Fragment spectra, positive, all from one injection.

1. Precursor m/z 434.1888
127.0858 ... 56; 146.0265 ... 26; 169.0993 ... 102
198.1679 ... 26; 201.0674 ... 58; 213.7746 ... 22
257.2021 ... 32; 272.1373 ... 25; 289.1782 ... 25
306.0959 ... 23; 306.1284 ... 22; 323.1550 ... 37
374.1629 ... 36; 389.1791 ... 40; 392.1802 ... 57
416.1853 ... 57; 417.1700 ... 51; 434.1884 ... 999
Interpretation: Losses from the precursor: C2H2O to 392.1802, C6H10O5 to 272.1373. Formula: undetermined. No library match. Elutes at 0.5 min.

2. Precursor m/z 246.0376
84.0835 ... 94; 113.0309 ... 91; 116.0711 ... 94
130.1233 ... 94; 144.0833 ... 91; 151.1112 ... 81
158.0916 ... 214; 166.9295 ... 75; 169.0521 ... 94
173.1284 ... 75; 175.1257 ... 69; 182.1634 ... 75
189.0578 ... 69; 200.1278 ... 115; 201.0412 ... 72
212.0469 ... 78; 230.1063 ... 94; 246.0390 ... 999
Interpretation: Formula: undetermined. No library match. Elutes at 0.6 min.

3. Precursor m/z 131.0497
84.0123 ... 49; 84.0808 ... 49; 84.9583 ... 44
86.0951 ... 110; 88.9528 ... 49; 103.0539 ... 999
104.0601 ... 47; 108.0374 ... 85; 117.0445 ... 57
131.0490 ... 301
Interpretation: Losses from the precursor: CO to 103.0539. Fragments with one fitting formula: 103.0539 C8H7+. Formula: undetermined. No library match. Elutes at 0.6 min.

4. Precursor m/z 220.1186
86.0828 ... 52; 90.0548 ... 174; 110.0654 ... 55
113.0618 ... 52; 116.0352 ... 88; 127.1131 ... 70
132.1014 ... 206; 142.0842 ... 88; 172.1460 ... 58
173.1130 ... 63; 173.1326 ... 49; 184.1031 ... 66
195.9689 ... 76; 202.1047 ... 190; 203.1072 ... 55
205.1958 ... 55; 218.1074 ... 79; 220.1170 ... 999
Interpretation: Tentatively pantothenic acid, CC(C)(CO)C(O)C(=O)NCCC(=O)O (C9H17NO5, [M+H]+). Elutes at 0.9 min.

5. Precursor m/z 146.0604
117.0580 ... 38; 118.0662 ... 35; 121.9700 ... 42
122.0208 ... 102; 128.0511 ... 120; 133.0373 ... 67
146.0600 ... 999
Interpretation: Ion formula C9H8NO+; adduct and structure open. Elutes at 0.9 min.

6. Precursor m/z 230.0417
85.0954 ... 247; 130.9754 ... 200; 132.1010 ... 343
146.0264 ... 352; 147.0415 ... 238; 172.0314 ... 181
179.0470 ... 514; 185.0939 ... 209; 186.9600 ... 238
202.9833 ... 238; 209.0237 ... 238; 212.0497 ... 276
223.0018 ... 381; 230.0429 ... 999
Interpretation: Best ion formula, uncertain: C10H9NNaO4+. This ion alone may not settle the call. Some main peaks are unassigned, so the spectrum may be mixed. Elutes at 1.0 min.

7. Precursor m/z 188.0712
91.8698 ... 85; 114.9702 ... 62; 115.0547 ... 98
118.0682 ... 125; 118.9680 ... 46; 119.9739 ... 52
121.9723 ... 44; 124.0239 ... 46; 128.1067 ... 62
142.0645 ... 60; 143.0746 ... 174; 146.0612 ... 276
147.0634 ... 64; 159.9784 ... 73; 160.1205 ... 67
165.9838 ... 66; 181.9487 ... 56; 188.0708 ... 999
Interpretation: Ion formula C11H10NO2+; adduct and structure open. Elutes at 1.3 min.

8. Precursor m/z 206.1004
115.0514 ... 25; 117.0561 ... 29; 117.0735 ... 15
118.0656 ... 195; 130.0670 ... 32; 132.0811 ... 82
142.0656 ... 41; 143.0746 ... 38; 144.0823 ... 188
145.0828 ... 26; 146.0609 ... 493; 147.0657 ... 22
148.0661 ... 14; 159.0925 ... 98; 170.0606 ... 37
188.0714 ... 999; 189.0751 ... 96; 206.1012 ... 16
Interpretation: Fragments with one fitting formula: 132.0811 C9H10N+, 118.0656 C8H8N+. Formula: undetermined. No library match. Elutes at 1.3 min.

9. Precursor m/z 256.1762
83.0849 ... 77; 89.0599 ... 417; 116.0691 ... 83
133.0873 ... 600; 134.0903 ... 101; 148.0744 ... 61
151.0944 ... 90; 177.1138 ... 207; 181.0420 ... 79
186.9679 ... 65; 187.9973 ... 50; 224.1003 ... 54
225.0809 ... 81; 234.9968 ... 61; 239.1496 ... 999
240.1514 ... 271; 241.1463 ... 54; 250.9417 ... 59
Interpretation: [M+NH4]+ of C10H22O6, probably pentaethylene glycol, OCCOCCOCCOCCOCCO. This scan alone may not settle the call. Elutes at 1.7 min.
Possible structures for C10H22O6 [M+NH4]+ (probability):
pentaethylene glycol, OCCOCCOCCOCCOCCO (0.81)
not listed (0.19)
Fragment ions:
239.1496 = C10H23O6+
89.0599 = C4H9O2+ (piece *CCOCCO)
83.0849 = C6H11+

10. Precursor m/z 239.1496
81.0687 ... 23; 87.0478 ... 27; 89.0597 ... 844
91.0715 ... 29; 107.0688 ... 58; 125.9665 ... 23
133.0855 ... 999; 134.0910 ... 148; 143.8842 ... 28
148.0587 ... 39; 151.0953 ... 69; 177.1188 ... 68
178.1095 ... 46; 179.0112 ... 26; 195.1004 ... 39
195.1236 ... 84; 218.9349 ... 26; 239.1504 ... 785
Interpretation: [M+H]+ of C10H22O6, probably pentaethylene glycol, OCCOCCOCCOCCOCCO. Class: Organooxygen compounds. This scan alone may not settle the call. Elutes at 1.7 min.
Possible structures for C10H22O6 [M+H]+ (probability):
pentaethylene glycol, OCCOCCOCCOCCOCCO (0.86)
not listed (0.14)
Fragment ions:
239.1504 = C10H23O6+ precursor
195.1236 = C8H19O5+
133.0855 = C6H13O3+ (piece *CCOCCOCCO)
89.0597 = C4H9O2+ (piece *CCOCCO)

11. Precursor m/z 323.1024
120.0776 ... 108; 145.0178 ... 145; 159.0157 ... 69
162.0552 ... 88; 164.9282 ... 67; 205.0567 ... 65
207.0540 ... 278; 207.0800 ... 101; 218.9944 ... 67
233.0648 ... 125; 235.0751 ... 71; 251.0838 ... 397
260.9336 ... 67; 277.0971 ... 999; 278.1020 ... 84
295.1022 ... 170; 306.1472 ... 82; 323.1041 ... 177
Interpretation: Best ion formula, uncertain: C18H15N2O4+. Elutes at 1.8 min.
Fragment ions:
323.1041 = C18H15N2O4+ precursor
277.0971 = C17H13N2O2+
235.0751 = C16H11O2+
207.0800 = C15H11O+
207.0540 = C10H9NO4+•
162.0552 = C9H8NO2+

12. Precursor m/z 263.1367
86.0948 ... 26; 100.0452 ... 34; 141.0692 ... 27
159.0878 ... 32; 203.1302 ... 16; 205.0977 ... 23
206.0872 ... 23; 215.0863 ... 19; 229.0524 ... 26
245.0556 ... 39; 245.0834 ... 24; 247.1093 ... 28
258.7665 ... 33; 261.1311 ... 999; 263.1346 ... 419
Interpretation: Best ion formula, uncertain: C12H20N2NaO3+. This ion alone may not settle the call. Elutes at 1.8 min.

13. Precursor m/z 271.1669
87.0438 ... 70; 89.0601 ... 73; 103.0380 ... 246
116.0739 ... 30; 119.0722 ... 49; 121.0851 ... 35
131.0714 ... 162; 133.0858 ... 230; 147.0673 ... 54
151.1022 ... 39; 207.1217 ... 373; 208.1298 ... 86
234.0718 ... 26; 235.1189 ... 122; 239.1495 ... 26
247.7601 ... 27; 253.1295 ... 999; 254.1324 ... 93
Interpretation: Fragments with one fitting formula: 131.0714 C6H11O3+, 89.0601 C4H9O2+, 87.0438 C4H7O2+. Formula: undetermined. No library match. Elutes at 1.8 min.

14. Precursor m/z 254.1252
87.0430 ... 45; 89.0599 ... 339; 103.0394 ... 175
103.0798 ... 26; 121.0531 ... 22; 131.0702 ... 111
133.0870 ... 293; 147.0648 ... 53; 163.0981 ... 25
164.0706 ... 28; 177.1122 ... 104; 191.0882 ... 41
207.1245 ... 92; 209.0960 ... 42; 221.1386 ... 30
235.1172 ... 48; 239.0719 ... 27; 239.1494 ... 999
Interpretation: Best ion formula, uncertain: C9H20NO7+. This spectrum alone may not be enough to confirm it. Elutes at 1.8 min.
Fragment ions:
177.1122 = C8H17O4+
147.0648 = C6H11O4+
133.0870 = C6H13O3+
131.0702 = C6H11O3+
103.0394 = C4H7O3+
89.0599 = C4H9O2+

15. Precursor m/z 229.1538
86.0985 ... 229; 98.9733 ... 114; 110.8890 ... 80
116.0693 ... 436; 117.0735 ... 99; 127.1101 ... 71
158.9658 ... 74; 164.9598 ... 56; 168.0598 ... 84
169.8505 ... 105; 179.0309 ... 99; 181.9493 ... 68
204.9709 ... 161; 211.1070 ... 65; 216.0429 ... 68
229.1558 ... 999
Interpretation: Ion formula C11H21N2O3+; adduct and structure open. This scan alone may not settle the call. Elutes at 1.8 min.

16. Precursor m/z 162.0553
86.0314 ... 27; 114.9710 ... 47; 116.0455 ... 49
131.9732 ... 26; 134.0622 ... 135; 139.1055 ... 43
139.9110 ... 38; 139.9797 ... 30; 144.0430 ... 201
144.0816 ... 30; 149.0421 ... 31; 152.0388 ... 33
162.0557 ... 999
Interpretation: Ion formula C9H8NO2+; adduct and structure open. This scan alone may not settle the call. Elutes at 2.0 min.

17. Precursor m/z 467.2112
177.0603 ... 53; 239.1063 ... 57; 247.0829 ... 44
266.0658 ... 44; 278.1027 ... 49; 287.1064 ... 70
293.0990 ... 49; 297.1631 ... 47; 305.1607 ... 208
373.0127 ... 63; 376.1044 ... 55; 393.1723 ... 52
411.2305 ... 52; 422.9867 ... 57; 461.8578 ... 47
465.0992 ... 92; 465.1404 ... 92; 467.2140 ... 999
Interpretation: Best ion formula, uncertain: C18H36NaO12+. This ion alone may not settle the call. Elutes at 2.1 min.

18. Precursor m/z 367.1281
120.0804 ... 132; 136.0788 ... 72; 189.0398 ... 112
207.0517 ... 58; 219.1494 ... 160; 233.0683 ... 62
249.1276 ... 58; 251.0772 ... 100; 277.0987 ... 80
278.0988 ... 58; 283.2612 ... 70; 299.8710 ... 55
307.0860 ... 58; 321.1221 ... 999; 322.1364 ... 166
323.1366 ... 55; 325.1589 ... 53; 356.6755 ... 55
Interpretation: Best ion formula, uncertain: C20H19N2O5+. This scan alone may not settle the call. Elutes at 2.1 min.
Fragment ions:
321.1221 = C19H17N2O3+
277.0987 = C17H13N2O2+
249.1276 = C18H17O+
120.0804 = C8H10N+

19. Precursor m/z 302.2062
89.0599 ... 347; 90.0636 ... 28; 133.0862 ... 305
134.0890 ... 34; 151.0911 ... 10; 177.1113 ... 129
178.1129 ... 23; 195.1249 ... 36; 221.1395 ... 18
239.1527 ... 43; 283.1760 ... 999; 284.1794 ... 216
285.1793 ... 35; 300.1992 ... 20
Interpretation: Likely magnesium adduct ion: MgC16H31O2Na+. Elutes at 2.1 min.

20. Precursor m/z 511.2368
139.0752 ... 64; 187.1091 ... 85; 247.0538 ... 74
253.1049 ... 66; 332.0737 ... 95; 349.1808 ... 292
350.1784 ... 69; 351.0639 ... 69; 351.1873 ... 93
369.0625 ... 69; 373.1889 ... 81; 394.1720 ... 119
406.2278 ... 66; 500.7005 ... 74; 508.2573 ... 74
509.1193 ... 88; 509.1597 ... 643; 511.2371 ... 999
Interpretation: Best ion formula, uncertain: C20H40NaO13+. This ion alone may not settle the call. Elutes at 2.3 min.

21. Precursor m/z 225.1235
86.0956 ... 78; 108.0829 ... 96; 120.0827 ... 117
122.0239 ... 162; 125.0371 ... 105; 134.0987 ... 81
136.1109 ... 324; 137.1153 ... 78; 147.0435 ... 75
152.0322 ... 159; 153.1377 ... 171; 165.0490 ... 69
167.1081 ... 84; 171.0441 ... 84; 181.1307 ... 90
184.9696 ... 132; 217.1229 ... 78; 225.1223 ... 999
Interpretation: Ion formula C11H17N2O3+; adduct and structure open. This scan alone may not settle the call. Elutes at 2.3 min.

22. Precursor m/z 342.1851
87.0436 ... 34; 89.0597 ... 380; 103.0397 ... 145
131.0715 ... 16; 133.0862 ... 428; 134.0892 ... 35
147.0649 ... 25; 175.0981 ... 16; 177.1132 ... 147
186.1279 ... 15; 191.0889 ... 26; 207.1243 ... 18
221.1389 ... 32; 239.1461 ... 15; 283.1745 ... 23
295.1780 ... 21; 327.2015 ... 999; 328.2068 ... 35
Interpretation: Likely magnesium adduct ion: MgC18H28N3S+. Elutes at 2.4 min.

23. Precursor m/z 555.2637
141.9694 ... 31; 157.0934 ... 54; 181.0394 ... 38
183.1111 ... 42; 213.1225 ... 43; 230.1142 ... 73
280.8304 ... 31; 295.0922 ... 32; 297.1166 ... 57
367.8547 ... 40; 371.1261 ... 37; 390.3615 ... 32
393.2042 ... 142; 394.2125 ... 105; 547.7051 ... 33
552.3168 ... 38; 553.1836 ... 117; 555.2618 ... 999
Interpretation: Best ion formula, uncertain: C22H44NaO14+. This ion alone may not settle the call. Elutes at 2.4 min.

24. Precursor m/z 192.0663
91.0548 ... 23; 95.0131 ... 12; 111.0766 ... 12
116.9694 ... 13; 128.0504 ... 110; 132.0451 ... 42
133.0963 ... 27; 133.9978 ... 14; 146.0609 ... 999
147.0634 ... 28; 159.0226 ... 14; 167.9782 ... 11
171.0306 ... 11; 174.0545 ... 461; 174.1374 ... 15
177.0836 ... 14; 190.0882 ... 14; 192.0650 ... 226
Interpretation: [M+H]+ of C10H9NO3, probably (2-oxo-2,3-dihydro-1H-indol-3-yl)acetic acid, O=C(O)CC1C(O)=Nc2ccccc21. Elutes at 2.4 min.
Possible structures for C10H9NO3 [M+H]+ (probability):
(2-oxo-2,3-dihydro-1H-indol-3-yl)acetic acid, O=C(O)CC1C(O)=Nc2ccccc21 (0.78)
4-hydroxy-1,2-dihydroquinoline-2-carboxylic acid, O=C(O)C1C=C(O)c2ccccc2N1 (0.03)
not listed (0.19)
Fragment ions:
192.0650 = C10H10NO3+ precursor
174.0545 = C10H8NO2+
146.0609 = C9H8NO+
132.0451 = C8H6NO+ (piece *C1C(O)=Nc2ccccc21)
128.0504 = C9H6N+

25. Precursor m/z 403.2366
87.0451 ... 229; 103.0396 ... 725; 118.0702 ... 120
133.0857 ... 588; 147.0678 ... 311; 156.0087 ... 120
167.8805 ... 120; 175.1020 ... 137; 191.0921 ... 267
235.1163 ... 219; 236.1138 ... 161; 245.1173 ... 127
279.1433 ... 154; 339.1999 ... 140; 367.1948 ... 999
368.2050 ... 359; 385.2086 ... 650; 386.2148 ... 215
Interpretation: Reads as metal adduct ion. Elutes at 2.4 min.

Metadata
Organism or sample type: Homo sapiens
Acquired on: maXis impact HD
Study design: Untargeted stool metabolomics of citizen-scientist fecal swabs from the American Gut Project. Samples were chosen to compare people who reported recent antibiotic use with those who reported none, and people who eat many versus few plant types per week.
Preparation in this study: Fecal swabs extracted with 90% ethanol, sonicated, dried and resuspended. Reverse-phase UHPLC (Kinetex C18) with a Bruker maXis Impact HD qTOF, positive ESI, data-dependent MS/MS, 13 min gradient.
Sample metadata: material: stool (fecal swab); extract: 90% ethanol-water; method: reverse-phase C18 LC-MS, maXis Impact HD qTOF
Study: American Gut Phase 1 - Metabolomics
